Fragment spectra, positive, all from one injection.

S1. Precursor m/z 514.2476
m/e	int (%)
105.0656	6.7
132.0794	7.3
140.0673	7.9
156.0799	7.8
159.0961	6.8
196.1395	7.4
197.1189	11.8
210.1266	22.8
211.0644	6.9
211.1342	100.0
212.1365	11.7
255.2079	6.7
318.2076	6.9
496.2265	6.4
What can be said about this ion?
By mass alone: 156.0799 C11H10N+, 105.0656 C3H9N2O2+. Eluted at 4.3 min.

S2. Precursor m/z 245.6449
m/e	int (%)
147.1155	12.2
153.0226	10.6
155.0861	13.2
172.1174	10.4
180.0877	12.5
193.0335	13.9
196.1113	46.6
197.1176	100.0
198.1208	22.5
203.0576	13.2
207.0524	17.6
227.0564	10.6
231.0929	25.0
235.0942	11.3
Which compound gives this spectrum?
No confident match or formula. Eluted at 6.0 min.

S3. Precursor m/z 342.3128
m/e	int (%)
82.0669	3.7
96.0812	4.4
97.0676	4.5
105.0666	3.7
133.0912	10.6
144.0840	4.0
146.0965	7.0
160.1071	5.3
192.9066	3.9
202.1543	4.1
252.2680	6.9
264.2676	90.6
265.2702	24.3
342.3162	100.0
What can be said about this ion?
Unassigned. Eluted at 7.0 min.

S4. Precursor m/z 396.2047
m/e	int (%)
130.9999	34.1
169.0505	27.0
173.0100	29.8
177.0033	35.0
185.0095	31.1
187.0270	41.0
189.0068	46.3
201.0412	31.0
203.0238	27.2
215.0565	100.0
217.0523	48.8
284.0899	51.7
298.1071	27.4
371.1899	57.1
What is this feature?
By mass alone: 169.0505 C9H5N4+. Eluted at 7.3 min.

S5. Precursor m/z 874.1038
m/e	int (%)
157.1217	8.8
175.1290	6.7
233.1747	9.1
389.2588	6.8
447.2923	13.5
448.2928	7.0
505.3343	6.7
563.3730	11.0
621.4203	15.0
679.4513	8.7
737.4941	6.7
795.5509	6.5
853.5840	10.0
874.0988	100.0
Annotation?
By mass alone: 157.1217 C9H17O2+. Eluted at 9.7 min.

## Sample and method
Organism: Mus musculus
Instrument: impact
Extract: methanol-water (1:1)
Material: caecum tissue
Method: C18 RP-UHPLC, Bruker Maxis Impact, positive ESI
Health: healthy
Title: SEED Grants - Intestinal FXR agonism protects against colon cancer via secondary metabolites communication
Keywords: SEED Grants, Mouse, GNPS, Metabolomics
MassIVE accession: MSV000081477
